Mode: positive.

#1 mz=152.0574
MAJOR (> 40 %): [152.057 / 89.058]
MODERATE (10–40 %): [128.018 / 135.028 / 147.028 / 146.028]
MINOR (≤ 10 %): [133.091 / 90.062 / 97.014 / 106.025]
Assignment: Ion formula C5H6N5O+; adduct and structure open. This scan alone may not settle the call. Elutes at 34 s.

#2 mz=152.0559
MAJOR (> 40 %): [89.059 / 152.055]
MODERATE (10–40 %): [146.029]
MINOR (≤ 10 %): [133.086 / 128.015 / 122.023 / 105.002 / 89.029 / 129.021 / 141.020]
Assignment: Ion formula C5H6N5O+; adduct and structure open. This scan alone may not settle the call. Much of the strong signal is not assigned to this ion. Elutes at 34 s.

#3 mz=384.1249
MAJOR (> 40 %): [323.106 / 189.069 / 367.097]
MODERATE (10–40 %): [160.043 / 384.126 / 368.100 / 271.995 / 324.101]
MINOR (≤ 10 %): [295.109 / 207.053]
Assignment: Ion formula probably C16H22N3O6S+. Estimated probability 0.71. Elutes at 37 s.
Fragment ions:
- 384.126: precursor
- 324.101: C14H18N3O4S+ (loss of C2H4O2)
- 323.106: C15H19N2O4S+ (loss of CH3NO2)
- 295.109: C14H19N2O3S+ (loss of C2H3NO3)
- 271.995: C8H6N3O6S+

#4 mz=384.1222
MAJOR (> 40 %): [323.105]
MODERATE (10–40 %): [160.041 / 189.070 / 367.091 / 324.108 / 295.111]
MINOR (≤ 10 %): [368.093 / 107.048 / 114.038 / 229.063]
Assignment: Ion formula probably C16H22N3O6S+. Estimated probability 0.71. Elutes at 38 s.
Fragment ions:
- 323.105: C15H19N2O4S+ (loss of CH3NO2)
- 295.111: C14H19N2O3S+ (loss of C2H3NO3)
- 229.063: C9H13N2O3S+
- 160.041: C6H10NO2S+
- 114.038: C5H8NS+

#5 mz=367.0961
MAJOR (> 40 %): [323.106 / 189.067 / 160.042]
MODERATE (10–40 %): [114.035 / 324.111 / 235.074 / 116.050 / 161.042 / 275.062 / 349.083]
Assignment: Ion formula probably C16H19N2O6S+. Estimated probability 0.58. Elutes at 40 s.
Fragment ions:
- 349.083: C16H17N2O5S+ (loss of H2O)
- 323.106: C15H19N2O4S+ (loss of CO2)
- 275.062: C14H13NO3S+•
- 235.074: C8H15N2O4S+
- 161.042: C10H9S+
- 160.042: C6H10NO2S+
- 116.050: C8H6N+
Possible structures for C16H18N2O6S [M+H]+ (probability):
- 4-Hydroxypenicillin V, CC1(C)SC2C(NC(=O)COc3ccc(O)cc3)C(=O)N2C1C(=O)O, p=0.18
- CC1(C)SC(C(NC(=O)C(=O)c2ccccc2)C(=O)O)NC1C(=O)O (in silico), p=0.05
- something else, p=0.77

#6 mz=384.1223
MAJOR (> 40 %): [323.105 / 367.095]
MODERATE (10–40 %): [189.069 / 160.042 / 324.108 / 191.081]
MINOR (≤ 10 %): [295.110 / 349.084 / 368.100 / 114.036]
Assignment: C16H22N3O6S+; most likely C16H21N3O6S as [M+H]+. No structure assigned. Estimated probability 0.70. Elutes at 41 s.
Fragment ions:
- 367.095: C16H19N2O6S+ (loss of NH3)
- 349.084: C16H17N2O5S+ (loss of H2O + NH3)
- 323.105: C15H19N2O4S+ (loss of CH3NO2)
- 295.110: C14H19N2O3S+ (loss of C2H3NO3)
- 191.081: C10H11N2O2+
- 160.042: C6H10NO2S+
- 114.036: C5H8NS+

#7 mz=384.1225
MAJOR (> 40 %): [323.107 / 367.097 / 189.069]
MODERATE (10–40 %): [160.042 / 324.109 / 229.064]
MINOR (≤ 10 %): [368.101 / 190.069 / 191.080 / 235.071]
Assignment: C16H22N3O6S+; most likely C16H21N3O6S as [M+H]+. No structure assigned. Estimated probability 0.70. Elutes at 43 s.
Fragment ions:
- 367.097: C16H19N2O6S+ (loss of NH3)
- 323.107: C15H19N2O4S+ (loss of CH3NO2)
- 235.071: C11H11N2O4+
- 229.064: C9H13N2O3S+
- 191.080: C10H11N2O2+
- 190.069: C11H12NS+
- 160.042: C6H10NO2S+

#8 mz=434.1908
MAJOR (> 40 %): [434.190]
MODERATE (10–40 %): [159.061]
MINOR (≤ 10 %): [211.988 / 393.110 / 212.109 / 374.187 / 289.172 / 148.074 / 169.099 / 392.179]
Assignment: Ion formula probably C25H28N3O2S+. This scan alone may not settle the call. Elutes at 46 s.

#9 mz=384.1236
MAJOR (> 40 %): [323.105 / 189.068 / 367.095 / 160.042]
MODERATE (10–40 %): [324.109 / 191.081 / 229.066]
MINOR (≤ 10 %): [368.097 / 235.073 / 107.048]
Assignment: C16H22N3O6S+; most likely C16H21N3O6S as [M+H]+. No structure assigned. Estimated probability 0.70. Elutes at 49 s.
Fragment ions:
- 367.095: C16H19N2O6S+ (loss of NH3)
- 323.105: C15H19N2O4S+ (loss of CH3NO2)
- 235.073: C8H15N2O4S+
- 229.066: C12H11N3S+•
- 191.081: C10H11N2O2+
- 160.042: C6H10NO2S+
- 107.048: C7H7O+

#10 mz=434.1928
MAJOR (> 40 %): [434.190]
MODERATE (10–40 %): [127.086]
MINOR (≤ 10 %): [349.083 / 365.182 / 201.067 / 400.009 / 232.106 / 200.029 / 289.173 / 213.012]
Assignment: Ion formula probably C25H28N3O2S+. This scan alone may not settle the call. Elutes at 51 s.

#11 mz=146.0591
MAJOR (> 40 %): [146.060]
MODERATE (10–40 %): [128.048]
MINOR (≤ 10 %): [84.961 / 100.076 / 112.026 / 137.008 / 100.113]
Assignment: Ion formula C9H8NO+; adduct and structure open. This scan alone may not settle the call. Elutes at 73 s.

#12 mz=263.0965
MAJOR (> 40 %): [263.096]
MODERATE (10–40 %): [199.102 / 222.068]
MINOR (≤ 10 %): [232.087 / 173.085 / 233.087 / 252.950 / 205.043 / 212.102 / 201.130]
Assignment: Ion formula probably C12H15N4OS+. Elutes at 85 s.

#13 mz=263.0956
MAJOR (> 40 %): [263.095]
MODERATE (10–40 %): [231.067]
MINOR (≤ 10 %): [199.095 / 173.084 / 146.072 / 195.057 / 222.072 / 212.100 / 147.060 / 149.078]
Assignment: Ion formula probably C12H15N4OS+. This scan alone may not settle the call. Elutes at 92 s.

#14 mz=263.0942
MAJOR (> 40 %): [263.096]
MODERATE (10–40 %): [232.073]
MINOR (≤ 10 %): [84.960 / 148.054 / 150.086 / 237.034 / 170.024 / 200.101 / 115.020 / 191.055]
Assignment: Ion formula probably C12H15N4OS+. This scan alone may not settle the call. Elutes at 93 s.

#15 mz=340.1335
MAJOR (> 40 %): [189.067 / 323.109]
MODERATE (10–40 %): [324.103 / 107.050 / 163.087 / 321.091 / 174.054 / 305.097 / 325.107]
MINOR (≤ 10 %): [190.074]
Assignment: Ion formula probably C15H22N3O4S+. This scan alone may not settle the call. Elutes at 106 s.

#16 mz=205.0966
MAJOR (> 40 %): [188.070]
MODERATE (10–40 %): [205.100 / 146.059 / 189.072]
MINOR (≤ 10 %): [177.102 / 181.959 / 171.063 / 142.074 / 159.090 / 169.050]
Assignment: Likely Tryptophan, NC(Cc1c[nH]c2ccccc12)C(=O)O (C11H12N2O2, [M+H]+). Class: Indoles and derivatives. Estimated probability 0.89. Elutes at 107 s.
Fragment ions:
- 188.070: C11H10NO2+ (loss of NH3)
- 146.059: C9H8NO+ (loss of C2H5NO)
Possible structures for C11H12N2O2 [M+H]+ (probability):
- Tryptophan, NC(Cc1c[nH]c2ccccc12)C(=O)O, p=0.89
- something else, p=0.11

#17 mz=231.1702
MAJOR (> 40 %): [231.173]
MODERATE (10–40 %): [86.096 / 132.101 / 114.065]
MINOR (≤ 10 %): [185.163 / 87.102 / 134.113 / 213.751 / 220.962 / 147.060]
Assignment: By mass alone: 86.096 C5H12N+. Elutes at 111 s.

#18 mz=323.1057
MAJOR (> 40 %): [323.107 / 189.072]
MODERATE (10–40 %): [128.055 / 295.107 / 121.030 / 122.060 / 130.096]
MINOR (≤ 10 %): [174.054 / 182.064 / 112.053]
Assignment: Ion formula C15H19N2O4S+; adduct and structure open. This ion alone may not settle the call. Elutes at 116 s.

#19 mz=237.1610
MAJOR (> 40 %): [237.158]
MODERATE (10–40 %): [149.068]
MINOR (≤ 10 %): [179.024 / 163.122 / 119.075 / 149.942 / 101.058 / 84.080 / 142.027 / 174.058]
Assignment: Ion formula probably C13H21N2O2+. This scan alone may not settle the call. Elutes at 116 s.

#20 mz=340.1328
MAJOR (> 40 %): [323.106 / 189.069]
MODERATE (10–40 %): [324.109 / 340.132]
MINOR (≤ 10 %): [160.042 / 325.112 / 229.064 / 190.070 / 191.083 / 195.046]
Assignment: [M+H]+ of C15H21N3O4S; best candidate, uncertain: CC1(C)SC(CNC(=O)C(N)c2ccc(O)cc2)NC1C(=O)O. Class: Carboxylic acids and derivatives. Estimated probability 0.69. Elutes at 118 s.
Fragment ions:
- 340.132: precursor
- 323.106: C15H19N2O4S+ (loss of NH3)
- 229.064: C9H13N2O3S+
- 189.069: C7H13N2O2S+
- 160.042: C6H10NO2S+
Possible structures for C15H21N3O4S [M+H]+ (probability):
- CC1(C)SC(CNC(=O)C(N)c2ccc(O)cc2)NC1C(=O)O, p=0.69
- something else, p=0.31

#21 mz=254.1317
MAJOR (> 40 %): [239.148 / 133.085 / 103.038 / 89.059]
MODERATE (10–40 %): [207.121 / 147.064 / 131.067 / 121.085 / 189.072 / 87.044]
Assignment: By mass alone: 121.085 C5H13O3+. Elutes at 118 s.

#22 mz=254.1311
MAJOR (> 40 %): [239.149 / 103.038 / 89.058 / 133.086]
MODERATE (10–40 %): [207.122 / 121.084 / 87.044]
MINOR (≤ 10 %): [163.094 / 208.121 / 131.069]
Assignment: Unassigned. Elutes at 119 s.

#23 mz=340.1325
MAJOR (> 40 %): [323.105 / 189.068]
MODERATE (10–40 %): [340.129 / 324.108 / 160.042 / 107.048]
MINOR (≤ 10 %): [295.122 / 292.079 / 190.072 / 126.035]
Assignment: [M+H]+ of C15H21N3O4S; best candidate, uncertain: CC1(C)SC(CNC(=O)C(N)c2ccc(O)cc2)NC1C(=O)O. Class: Carboxylic acids and derivatives. Estimated probability 0.69. Elutes at 119 s.
Fragment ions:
- 340.129: precursor
- 323.105: C15H19N2O4S+ (loss of NH3)
- 189.068: C7H13N2O2S+
- 160.042: C6H10NO2S+
- 107.048: C7H7O+
Possible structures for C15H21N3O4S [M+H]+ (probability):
- CC1(C)SC(CNC(=O)C(N)c2ccc(O)cc2)NC1C(=O)O, p=0.69
- something else, p=0.31

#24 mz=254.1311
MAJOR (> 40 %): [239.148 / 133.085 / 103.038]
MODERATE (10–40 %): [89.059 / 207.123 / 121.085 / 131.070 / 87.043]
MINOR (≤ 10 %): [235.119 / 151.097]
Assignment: Unknown. Elutes at 120 s.

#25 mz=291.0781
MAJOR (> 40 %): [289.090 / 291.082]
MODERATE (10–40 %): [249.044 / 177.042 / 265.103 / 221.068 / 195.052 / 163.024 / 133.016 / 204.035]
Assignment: No annotation. Elutes at 120 s.

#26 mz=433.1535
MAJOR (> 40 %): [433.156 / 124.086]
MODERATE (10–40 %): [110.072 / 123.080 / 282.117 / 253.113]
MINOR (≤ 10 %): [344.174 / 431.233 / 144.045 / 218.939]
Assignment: Formula candidates: C20H25N4O5S+ 0.09. Elutes at 123 s.

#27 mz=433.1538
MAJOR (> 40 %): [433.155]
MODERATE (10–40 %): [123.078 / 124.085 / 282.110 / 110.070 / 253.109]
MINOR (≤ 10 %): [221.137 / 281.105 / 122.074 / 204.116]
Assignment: Ion formula probably C20H25N4O5S+. Elutes at 125 s.

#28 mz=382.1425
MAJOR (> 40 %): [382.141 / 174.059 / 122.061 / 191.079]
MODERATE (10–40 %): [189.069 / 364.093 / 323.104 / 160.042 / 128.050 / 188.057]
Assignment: Ion formula probably C17H24N3O5S+. Estimated probability 0.57. Elutes at 131 s.
Fragment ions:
- 382.141: precursor
- 323.104: C15H19N2O4S+ (loss of C2H5NO)
- 188.057: C10H8N2O2+•
- 174.059: C7H12NO2S+
- 160.042: C6H10NO2S+
- 128.050: C9H6N+

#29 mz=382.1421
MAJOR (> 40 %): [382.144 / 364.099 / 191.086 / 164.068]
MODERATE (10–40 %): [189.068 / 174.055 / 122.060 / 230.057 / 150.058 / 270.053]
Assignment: By mass alone: 122.060 C7H8NO+. Elutes at 132 s.

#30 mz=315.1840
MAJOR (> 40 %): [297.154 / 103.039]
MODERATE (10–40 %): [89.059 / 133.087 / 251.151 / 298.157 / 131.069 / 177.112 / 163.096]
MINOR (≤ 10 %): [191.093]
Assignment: Probably not a sample metabolite as such: magnesium adduct ion, MgC15H31O3S+. Estimated probability 0.50. Elutes at 134 s.

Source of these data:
Species: Homo sapiens
Instrument: maXis
Study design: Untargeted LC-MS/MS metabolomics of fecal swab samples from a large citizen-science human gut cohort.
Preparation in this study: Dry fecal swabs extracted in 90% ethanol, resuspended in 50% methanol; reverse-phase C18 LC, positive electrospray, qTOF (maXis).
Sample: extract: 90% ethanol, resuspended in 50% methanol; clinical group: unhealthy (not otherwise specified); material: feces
Data set: AmericanGut3K dataset
Tags: Fecal
